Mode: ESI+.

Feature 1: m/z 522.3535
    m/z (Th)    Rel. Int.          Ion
    184.0288          100  C8H9O3P+•
    504.3287           89
    504.9625            6
    522.3510            4 C26H53NO7P+ precursor
Annotation: Ion formula probably C26H53NO7P+. Confidence 0.63. Elutes at 1039 s.

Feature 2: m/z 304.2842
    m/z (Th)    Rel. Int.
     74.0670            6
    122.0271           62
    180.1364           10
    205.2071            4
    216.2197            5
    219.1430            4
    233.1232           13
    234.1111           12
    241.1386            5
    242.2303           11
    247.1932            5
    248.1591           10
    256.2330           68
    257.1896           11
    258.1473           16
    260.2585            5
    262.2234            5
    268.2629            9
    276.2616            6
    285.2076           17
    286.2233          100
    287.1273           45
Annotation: Ion formula probably C17H38NO3+. This scan alone may not settle the call. Much of the strong signal is not assigned to this ion. Elutes at 1075 s.

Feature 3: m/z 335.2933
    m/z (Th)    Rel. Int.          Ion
     95.0854           23     C7H11+
     97.1009            4     C7H13+
    109.1009           18     C8H13+
    121.1008            5     C9H13+
    123.1165           18     C9H15+
    133.1011            3    C10H13+
    135.1165            5    C10H15+
    137.1322            7 C10H17+ loss of C12H22O2
    141.1268            5 C9H17O+ loss of C13H22O
    147.1166            2 C11H15+ loss of C11H24O2
    149.1321            3 C11H17+ loss of C11H22O2
    151.1476            4 C11H19+ loss of C11H20O2
    161.1320            6 C12H17+ loss of C10H22O2
    173.1318            3 C13H17+ loss of C9H22O2
    179.1428            3 C12H19O+ loss of C10H20O
    187.1480            2
    237.1846            2 C15H25O2+ loss of C7H14
    265.2152            2 C17H29O2+ loss of C5H10
    286.3008            4
    299.2728            4 C22H35+ loss of 2 H2O
    317.2832           18 C22H37O+ loss of H2O
    335.2935          100 C22H39O2+ precursor
Annotation: C22H39O2+; most likely C22H38O2 as [M+H]+. No structure assigned. Class: Fatty Acyls. Confidence 0.85. Elutes at 1125 s.

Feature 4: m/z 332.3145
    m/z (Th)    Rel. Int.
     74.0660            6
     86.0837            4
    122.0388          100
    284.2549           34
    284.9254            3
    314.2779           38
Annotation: Ion formula probably C19H42NO3+. This scan alone may not settle the call. Much of the strong signal is not assigned to this ion. Elutes at 1033 s.

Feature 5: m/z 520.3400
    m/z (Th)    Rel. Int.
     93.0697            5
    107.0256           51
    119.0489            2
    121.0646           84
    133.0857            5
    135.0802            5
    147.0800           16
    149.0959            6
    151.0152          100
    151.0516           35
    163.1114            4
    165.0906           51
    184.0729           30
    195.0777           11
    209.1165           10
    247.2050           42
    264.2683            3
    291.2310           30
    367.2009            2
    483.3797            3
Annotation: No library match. Candidate ion formulas, none certain: C26H51NO7P+ 0.16. Low-mass fragments fit 149.0959 C10H13O+, 121.0646 C8H9O+, 93.0697 C7H9+. Elutes at 1125 s.

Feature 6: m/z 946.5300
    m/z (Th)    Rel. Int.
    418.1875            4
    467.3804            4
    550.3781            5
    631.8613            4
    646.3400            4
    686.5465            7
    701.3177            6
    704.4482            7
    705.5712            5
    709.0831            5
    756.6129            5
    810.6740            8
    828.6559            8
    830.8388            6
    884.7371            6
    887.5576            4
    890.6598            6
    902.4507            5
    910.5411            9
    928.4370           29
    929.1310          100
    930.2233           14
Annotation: Ion formula probably C47H80NO18+. This scan alone may not settle the call. Much of the strong signal is not assigned to this ion. Elutes at 1115 s.

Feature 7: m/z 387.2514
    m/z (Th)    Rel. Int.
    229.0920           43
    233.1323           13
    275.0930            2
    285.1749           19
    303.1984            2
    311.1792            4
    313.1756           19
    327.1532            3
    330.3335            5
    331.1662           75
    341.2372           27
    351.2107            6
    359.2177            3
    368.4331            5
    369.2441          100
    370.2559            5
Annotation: Ion formula probably C24H35O4+. This scan alone may not settle the call. Much of the strong signal is not assigned to this ion. Elutes at 1132 s.

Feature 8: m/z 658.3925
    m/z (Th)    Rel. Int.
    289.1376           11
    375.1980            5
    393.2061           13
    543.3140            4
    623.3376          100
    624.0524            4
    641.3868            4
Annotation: Ion formula probably C37H56NO9+. This scan alone may not settle the call. Much of the strong signal is not assigned to this ion. Elutes at 1113 s.

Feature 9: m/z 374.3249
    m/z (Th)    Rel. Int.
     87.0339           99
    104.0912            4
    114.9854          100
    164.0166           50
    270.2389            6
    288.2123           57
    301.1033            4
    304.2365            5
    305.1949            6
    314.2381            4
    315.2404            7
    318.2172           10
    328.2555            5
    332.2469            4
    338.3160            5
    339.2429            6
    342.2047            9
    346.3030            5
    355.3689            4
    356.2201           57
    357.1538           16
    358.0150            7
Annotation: Ion formula probably C21H44NO4+. This scan alone may not settle the call. Much of the strong signal is not assigned to this ion. Elutes at 1031 s.

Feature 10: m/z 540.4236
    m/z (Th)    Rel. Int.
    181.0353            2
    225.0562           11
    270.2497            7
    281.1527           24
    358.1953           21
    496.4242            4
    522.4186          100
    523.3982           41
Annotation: Ion formula probably C31H58NO6+. Elutes at 1102 s.

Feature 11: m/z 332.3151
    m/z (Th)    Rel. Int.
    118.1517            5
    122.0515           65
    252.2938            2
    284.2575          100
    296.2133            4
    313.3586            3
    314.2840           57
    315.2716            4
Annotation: Ion formula probably C19H42NO3+. This scan alone may not settle the call. Elutes at 1096 s.

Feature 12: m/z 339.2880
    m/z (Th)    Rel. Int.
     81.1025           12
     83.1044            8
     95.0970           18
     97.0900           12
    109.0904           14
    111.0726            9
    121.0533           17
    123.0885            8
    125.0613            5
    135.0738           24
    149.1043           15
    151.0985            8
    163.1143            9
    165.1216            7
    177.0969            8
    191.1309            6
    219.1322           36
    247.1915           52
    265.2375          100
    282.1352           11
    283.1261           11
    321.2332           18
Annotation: The ion is C21H39O3+. This scan alone may not settle the call. Much of the strong signal is not assigned to this ion. Elutes at 1089 s.

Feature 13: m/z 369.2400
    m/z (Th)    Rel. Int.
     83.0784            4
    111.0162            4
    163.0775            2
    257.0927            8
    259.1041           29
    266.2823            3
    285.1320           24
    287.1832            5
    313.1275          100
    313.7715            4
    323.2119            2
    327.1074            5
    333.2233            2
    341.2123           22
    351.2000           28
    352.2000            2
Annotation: Ion formula probably C24H33O3+. This scan alone may not settle the call. Much of the strong signal is not assigned to this ion. Elutes at 1134 s.

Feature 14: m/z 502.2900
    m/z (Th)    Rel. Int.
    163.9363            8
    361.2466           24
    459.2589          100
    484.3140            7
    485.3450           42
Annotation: Ion formula probably C23H46NNaO7P+. This scan alone may not settle the call. Much of the strong signal is not assigned to this ion. Elutes at 1086 s.

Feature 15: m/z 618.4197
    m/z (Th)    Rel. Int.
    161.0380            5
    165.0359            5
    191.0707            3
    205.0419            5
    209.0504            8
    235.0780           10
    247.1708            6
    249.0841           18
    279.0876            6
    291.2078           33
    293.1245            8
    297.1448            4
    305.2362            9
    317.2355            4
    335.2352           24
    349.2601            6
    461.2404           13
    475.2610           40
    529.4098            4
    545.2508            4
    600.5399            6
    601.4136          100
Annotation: Ion formula probably C32H60NO10+. This scan alone may not settle the call. Elutes at 1030 s.

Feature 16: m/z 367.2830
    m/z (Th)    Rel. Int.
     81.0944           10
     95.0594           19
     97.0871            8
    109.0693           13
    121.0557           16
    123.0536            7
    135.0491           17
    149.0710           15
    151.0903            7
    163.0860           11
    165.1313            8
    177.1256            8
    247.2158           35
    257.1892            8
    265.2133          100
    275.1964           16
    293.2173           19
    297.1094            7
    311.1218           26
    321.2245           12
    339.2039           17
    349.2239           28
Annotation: Ion formula probably C22H39O4+. This scan alone may not settle the call. Much of the strong signal is not assigned to this ion. Elutes at 1124 s.

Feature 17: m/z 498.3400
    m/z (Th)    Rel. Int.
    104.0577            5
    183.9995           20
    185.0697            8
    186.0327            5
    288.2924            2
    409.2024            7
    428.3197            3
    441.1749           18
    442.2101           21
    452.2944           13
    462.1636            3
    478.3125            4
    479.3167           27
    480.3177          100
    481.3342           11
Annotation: Ion formula probably C27H48NO7+. This scan alone may not settle the call. Much of the strong signal is not assigned to this ion. Elutes at 1082 s.

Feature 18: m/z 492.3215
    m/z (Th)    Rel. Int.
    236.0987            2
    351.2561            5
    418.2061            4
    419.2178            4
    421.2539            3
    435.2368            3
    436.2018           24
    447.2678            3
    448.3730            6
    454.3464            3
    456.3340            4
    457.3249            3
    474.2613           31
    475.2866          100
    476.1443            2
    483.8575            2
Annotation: Ion formula probably C28H47NO4P+. Another ion of the same compound would help confirm this. Elutes at 1090 s.

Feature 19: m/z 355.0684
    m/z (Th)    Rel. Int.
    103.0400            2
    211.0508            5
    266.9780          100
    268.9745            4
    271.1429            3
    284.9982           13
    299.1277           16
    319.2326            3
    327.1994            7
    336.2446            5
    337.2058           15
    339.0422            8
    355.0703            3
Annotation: Reads as siloxane background ion. This scan alone may not settle the call. Confidence 0.93. Elutes at 1093 s.

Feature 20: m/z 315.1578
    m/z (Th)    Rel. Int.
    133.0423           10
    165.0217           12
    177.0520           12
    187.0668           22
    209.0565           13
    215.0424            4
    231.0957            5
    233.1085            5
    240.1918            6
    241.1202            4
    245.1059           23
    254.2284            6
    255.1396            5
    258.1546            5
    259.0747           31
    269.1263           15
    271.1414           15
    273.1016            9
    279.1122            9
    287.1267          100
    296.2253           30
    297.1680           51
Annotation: Ion formula probably C19H23O4+. Elutes at 1050 s.

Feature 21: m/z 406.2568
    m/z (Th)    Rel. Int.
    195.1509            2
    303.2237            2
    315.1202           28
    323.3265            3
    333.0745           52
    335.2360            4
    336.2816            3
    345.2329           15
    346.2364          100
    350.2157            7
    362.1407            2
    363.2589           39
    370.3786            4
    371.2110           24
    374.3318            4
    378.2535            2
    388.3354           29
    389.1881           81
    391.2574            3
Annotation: Ion formula probably C23H36NO5+. This scan alone may not settle the call. Much of the strong signal is not assigned to this ion. Elutes at 1051 s.

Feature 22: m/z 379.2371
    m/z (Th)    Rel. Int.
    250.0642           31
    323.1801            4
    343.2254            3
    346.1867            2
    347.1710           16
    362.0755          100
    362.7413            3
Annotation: Ion formula probably C24H31N2O2+. This scan alone may not settle the call. Much of the strong signal is not assigned to this ion. Elutes at 1097 s.

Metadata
Species: Homo sapiens
Acquired on: LTQ Orbitrap Velos
Preparation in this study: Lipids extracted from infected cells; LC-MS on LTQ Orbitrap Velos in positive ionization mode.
Strain: 2B4
Dose: MOI 5
Treatment: icSARS-CoV infection
Time: 60 h post-infection
Material: cells
Method: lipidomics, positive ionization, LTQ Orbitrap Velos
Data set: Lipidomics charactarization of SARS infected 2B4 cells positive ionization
